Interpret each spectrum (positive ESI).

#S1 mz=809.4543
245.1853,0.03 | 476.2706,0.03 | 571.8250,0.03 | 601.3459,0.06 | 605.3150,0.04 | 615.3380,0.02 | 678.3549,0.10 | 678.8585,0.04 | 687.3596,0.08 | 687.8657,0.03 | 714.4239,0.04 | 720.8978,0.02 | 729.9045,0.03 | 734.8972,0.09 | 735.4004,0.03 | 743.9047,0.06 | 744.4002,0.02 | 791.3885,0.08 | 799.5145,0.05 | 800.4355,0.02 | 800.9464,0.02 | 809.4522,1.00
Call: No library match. No formula scored well. Observed at 276 s.

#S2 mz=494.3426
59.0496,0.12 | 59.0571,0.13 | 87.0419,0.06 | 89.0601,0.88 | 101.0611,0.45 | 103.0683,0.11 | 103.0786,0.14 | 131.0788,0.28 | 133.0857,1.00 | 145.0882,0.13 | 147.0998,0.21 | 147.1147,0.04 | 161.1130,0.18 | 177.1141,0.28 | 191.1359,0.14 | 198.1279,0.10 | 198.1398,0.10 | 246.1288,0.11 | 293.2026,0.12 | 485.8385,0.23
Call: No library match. No formula scored well. By mass alone: 101.0611 C5H9O2+, 89.0601 C4H9O2+, 59.0496 C3H7O+. Observed at 265 s.

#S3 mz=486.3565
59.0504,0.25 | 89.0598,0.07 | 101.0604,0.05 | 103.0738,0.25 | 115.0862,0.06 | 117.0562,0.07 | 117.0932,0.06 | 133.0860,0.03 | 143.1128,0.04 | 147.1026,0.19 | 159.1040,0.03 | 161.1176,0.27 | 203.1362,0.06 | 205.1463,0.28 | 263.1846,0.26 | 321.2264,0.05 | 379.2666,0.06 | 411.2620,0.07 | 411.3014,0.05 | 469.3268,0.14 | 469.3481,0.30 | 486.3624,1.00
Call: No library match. No formula scored well. By mass alone: 115.0862 C5H11N2O+, 89.0598 C4H9O2+, 59.0504 C3H7O+. Observed at 280 s.

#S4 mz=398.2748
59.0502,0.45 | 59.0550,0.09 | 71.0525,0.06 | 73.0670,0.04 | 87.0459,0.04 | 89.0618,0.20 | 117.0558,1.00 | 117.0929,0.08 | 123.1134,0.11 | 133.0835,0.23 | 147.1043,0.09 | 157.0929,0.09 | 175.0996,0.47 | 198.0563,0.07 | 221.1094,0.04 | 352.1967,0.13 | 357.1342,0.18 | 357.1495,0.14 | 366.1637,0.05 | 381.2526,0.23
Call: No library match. Candidate ion formulas, none certain: C18H40NO8+ 0.13. Precursor loses NH3 to 381.2526. By mass alone: 117.0929 C6H13O2+, 59.0502 C3H7O+. Observed at 265 s.

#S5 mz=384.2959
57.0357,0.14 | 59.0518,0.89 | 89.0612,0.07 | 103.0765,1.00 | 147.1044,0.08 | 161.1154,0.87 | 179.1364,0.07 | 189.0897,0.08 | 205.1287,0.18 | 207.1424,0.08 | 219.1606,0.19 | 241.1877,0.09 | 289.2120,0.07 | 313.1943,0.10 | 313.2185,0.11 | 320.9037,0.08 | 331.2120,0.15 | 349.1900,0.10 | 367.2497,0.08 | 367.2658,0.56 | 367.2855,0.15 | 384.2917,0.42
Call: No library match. No formula scored well. By mass alone: 89.0612 C4H9O2+. Observed at 260 s.

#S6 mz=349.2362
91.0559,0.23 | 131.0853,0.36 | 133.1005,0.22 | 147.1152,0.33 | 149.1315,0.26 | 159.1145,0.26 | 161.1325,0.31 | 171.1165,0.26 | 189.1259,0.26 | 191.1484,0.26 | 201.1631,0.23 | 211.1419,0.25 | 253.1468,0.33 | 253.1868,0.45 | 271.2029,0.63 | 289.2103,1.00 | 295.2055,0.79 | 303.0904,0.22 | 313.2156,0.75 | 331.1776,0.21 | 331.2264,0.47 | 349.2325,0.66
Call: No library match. No formula scored well. Precursor loses H2O to 331.2264, 2 H2O to 313.2156, 3 H2O to 295.2055. Observed at 268 s.

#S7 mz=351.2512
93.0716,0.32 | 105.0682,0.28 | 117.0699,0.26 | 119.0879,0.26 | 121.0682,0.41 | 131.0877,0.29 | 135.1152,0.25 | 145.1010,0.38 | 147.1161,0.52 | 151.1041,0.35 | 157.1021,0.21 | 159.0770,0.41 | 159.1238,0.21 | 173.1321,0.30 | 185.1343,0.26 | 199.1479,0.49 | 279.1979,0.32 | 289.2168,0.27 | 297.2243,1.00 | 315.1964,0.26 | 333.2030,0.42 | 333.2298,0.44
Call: Ion formula probably C21H35O4+. Observed at 265 s.

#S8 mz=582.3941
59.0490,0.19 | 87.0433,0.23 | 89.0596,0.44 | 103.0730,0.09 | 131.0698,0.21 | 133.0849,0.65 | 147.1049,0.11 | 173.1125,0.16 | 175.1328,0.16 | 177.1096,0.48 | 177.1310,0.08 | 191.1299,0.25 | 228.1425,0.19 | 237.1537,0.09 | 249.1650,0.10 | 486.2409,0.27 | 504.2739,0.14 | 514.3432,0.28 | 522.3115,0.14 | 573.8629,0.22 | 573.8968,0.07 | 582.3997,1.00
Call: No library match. No formula scored well. By mass alone: 89.0596 C4H9O2+, 87.0433 C4H7O2+, 59.0490 C3H7O+. Observed at 266 s.

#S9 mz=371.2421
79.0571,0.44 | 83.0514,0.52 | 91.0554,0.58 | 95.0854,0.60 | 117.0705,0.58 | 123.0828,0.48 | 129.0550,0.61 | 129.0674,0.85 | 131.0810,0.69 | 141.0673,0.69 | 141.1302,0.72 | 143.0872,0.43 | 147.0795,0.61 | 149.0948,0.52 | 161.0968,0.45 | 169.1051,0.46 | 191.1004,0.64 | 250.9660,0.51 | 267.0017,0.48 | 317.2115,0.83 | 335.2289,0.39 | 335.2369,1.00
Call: Ion formula probably C20H35O6+. Much of the strong signal is not assigned to this ion. Observed at 255 s.

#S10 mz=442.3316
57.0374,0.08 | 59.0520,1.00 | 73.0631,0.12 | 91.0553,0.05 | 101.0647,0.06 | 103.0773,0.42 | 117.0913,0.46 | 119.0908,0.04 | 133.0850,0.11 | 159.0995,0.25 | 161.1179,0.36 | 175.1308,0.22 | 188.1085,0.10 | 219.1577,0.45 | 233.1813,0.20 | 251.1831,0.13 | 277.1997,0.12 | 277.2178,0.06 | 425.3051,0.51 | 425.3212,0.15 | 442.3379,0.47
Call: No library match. No formula scored well. Precursor loses NH3 to 425.3051. By mass alone: 91.0553 C7H7+. Observed at 280 s.

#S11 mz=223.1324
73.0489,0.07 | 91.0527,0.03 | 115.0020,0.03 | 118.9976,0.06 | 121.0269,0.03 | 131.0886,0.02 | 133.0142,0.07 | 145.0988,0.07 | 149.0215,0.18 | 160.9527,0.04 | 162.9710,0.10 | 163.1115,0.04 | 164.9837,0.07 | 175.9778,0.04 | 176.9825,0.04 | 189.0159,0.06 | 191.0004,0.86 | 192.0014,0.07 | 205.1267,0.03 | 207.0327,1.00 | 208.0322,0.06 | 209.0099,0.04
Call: Ion formula probably C13H19O3+. This spectrum alone may not be enough to confirm it. Much of the strong signal is not assigned to this ion. Observed at 258 s.

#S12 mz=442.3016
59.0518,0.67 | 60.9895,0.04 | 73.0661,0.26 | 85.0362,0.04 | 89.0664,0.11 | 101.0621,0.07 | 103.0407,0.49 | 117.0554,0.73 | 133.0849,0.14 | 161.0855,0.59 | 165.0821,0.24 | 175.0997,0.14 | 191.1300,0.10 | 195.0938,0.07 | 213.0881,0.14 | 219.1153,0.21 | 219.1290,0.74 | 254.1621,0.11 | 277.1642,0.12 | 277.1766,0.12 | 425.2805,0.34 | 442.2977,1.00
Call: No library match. No formula scored well. By mass alone: 117.0554 C5H9O3+, 73.0661 C4H9O+. Observed at 263 s.

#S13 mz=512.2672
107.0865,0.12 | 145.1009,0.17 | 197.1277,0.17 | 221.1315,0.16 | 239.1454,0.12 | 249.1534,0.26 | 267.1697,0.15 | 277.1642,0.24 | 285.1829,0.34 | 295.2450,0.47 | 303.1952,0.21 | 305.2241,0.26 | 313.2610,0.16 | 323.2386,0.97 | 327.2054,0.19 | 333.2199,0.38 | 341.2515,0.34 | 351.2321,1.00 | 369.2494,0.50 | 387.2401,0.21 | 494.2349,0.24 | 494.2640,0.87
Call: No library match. No formula scored well. By mass alone: 107.0865 C8H11+. Observed at 259 s.

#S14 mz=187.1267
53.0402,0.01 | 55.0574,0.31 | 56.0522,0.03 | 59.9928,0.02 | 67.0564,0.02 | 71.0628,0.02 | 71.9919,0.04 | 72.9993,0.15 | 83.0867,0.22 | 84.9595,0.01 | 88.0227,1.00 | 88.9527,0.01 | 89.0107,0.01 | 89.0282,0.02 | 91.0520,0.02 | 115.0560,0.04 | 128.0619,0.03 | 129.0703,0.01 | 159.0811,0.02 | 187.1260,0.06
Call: Ion formula probably C9H19N2S+. This spectrum alone may not be enough to confirm it. Observed at 256 s.
Ranked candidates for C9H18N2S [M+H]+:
- 41% 3-cyclohexyl-1,1-dimethylthiourea, CN(C)C(=S)NC1CCCCC1
- 59% something else
Peak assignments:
- 71.9919: C2H2NS+
- 83.0867: C6H11+
- 88.0227: C3H6NS+
- 187.1260: precursor

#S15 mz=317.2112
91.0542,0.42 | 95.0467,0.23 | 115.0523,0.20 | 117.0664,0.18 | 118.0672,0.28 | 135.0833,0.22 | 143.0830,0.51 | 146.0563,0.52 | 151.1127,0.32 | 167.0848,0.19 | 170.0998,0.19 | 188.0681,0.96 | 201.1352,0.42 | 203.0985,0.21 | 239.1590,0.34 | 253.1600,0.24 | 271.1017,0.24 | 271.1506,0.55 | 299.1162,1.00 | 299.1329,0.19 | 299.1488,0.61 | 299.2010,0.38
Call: Ion formula probably C20H29O3+. Much of the strong signal is not assigned to this ion. Observed at 257 s.

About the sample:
Organism or sample type: Homo sapiens
Instrument: Q-Tof Premier
Study design: Serum metabolomics of human samples analysed by LC-MS on a Q-Tof Premier.
This injection: method: Q-Tof Premier; material: serum
Data set: serum metabolomics
